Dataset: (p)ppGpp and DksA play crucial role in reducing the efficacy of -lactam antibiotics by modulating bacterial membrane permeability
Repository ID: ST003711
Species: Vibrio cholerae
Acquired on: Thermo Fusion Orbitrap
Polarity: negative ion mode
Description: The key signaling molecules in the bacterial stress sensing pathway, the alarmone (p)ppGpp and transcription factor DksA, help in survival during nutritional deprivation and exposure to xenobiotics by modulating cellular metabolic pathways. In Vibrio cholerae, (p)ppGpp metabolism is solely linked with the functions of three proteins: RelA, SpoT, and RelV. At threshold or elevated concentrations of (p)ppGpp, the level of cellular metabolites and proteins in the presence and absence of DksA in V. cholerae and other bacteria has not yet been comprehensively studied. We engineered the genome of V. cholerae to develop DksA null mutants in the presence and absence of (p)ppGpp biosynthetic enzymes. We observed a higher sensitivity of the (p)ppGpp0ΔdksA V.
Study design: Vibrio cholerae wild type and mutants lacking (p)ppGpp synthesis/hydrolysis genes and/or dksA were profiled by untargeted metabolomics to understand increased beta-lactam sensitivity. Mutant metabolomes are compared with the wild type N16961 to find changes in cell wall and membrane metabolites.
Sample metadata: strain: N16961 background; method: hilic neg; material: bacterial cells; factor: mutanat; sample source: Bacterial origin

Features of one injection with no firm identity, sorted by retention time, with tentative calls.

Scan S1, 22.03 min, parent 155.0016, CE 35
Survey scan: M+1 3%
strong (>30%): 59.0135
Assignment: Ion formula probably C3H7O5S-. This spectrum alone may not be enough to confirm it. (p = 0.84).
Ranked candidates for C3H8O5S [M-H]-: 0.45 LLQ, O=S(=O)(O)CC(O)CO; 0.03 2,2-dihydroxypropane-1-sulfonic acid, CC(O)(O)CS(=O)(=O)O; 0.52 none of these
Peaks: 59.0135 = C2H3O2-

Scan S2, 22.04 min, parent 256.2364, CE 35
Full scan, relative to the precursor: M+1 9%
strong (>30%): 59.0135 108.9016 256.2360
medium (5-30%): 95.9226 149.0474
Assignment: The ion is C16H31O2-. What was isolated is the M+1 isotope of that ion.

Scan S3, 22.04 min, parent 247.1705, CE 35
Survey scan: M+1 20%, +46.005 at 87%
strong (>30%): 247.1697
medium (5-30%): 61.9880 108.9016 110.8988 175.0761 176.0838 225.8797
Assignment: Ion formula probably C16H23O2-.

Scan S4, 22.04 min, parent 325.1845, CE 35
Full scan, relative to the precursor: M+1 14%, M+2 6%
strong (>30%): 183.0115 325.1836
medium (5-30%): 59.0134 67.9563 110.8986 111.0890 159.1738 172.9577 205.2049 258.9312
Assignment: The ion is C18H29O3S-. A better scan would help confirm this.

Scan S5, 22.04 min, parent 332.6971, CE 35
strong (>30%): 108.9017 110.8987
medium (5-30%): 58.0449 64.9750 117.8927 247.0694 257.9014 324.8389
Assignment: Reads as inorganic or metal-containing ion. (p = 0.65)

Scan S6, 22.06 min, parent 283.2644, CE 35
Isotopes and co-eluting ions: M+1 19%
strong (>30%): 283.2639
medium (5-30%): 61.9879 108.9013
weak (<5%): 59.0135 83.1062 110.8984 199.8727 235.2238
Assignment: Ion formula probably C18H35O2-.

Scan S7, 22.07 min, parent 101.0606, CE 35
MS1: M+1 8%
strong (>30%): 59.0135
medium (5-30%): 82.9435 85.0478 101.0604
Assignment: C5H9O2-; most likely C5H10O2 as [M-H]-. No structure assigned. (p = 0.78).
Peaks: 59.0135 = C2H3O2-; 101.0604 = C5H9O2- (precursor)

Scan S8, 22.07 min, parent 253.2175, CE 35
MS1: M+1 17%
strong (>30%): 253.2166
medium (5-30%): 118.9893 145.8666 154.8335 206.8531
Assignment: Ion formula probably C16H29O2-.

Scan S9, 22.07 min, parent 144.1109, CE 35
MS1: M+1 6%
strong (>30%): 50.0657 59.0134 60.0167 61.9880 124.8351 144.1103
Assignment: The ion is C8H15O2-. What was isolated is the M+1 isotope of that ion.

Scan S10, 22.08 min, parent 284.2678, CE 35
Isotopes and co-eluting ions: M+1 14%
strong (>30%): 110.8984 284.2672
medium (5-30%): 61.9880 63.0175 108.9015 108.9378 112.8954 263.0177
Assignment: Ion formula probably C18H35O2-. What was isolated is the M+1 isotope of that ion.

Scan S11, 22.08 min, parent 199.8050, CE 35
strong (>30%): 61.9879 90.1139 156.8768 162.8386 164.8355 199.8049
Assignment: Reads as inorganic or metal-containing ion. (p = 0.65) The spectrum may be mixed.

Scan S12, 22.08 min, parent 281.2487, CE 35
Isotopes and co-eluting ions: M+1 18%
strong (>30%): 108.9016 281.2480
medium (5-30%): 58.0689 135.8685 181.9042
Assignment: Ion formula probably C18H33O2-.

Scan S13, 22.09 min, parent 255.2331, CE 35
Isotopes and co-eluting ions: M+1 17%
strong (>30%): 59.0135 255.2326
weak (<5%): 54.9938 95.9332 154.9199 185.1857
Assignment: C16H31O2-; most likely C16H32O2 as [M-H]-. No structure assigned. (p = 0.71).
Ranked candidates for C16H32O2 [M-H]-: 0.09 tetradecan-2-yl acetate, CCCCCCCCCCCCC(C)OC(C)=O; 0.07 tetradecan-6-yl acetate, CCCCCCCCC(CCCCC)OC(C)=O; 0.07 tetradecan-7-yl acetate, CCCCCCCC(CCCCCC)OC(C)=O; 0.77 none of these
Peaks: 59.0135 = C2H3O2-; 255.2326 = C16H31O2- (precursor)

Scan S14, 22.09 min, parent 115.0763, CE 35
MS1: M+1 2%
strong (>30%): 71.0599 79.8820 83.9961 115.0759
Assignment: Ion formula probably C6H11O2-. A better scan would help confirm this. Some main peaks are unassigned, so the spectrum may be mixed.

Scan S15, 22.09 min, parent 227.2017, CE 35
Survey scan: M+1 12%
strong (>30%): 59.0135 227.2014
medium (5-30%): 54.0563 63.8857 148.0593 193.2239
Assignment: C14H27O2-; most likely C14H28O2 as [M-H]-. No structure assigned. (p = 0.74).
Ranked candidates for C14H28O2 [M-H]-: 0.25 Dodecyl acetate, CCCCCCCCCCCCOC(C)=O; 0.03 dodecan-6-yl acetate, CCCCCCC(CCCCC)OC(C)=O; 0.72 none of these
Peaks: 59.0135 = C2H3O2-; 227.2014 = C14H27O2- (precursor)

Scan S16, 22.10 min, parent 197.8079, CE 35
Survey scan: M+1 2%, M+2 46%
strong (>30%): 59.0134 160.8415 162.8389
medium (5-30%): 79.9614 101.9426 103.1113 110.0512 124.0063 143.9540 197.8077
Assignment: Reads as inorganic or metal-containing ion. (p = 0.80)

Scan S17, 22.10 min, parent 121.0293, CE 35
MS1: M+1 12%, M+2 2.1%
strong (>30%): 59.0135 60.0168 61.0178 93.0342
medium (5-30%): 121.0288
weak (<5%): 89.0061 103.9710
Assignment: C7H5O2-; most likely C7H6O2 as [M-H]-. No structure assigned.

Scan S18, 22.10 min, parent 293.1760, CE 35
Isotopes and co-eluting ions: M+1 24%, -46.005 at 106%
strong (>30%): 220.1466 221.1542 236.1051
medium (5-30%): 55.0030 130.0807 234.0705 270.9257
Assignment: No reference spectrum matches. Tentative formulas, best first: C17H25O4- 0.83.

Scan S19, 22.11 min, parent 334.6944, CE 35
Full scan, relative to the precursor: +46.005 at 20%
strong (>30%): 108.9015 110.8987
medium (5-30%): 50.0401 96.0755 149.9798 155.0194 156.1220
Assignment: Reads as inorganic or metal-containing ion. A better scan would help confirm this. (p = 0.78)

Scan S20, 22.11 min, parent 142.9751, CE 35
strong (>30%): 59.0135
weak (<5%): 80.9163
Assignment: Ion formula probably C2H4ClO5-. This ion alone may not settle the call. (p = 0.81) The spectrum may be mixed.

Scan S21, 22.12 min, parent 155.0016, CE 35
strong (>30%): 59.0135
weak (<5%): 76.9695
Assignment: Ion formula probably C3H7O5S-. This spectrum alone may not be enough to confirm it. (p = 0.84).
Ranked candidates for C3H8O5S [M-H]-: 0.45 LLQ, O=S(=O)(O)CC(O)CO; 0.03 2,2-dihydroxypropane-1-sulfonic acid, CC(O)(O)CS(=O)(=O)O; 0.52 none of these
Peaks: 59.0135 = C2H3O2-

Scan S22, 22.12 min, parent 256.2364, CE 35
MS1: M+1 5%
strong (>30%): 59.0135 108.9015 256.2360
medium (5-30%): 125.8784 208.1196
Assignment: The ion is C16H31O2-. What was isolated is the M+1 isotope of that ion.

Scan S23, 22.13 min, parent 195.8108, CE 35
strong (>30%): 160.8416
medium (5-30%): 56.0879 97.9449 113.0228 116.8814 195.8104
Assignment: Reads as inorganic or metal-containing ion. (p = 0.65)

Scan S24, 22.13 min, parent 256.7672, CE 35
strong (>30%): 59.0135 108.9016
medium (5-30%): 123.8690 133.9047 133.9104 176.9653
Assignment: Reads as inorganic or metal-containing ion. (p = 0.65) The spectrum may be mixed.

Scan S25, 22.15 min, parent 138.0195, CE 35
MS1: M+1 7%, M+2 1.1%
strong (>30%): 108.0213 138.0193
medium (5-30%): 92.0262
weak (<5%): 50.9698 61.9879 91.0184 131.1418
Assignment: C6H4NO3-; most likely C6H5NO3 as [M-H]-. No structure assigned.

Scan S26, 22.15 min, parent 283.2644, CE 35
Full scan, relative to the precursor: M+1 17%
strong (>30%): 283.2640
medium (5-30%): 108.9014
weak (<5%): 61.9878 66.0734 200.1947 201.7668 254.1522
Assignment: Ion formula probably C18H35O2-.

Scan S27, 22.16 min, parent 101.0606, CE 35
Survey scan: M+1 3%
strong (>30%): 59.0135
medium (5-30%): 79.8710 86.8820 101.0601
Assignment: C5H9O2-; most likely C5H10O2 as [M-H]-. No structure assigned. (p = 0.75).
Peaks: 59.0135 = C2H3O2-; 101.0601 = C5H9O2- (precursor)

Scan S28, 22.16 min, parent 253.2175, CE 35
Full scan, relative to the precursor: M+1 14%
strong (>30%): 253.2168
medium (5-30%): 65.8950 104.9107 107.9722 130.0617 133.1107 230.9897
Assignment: Ion formula probably C16H29O2-.

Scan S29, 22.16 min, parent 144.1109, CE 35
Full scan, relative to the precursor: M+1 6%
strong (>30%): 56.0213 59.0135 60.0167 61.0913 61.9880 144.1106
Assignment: The ion is C8H15O2-. What was isolated is the M+1 isotope of that ion.

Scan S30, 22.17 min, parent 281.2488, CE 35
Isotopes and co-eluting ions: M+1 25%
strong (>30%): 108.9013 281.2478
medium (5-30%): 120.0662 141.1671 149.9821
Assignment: Ion formula probably C18H33O2-.
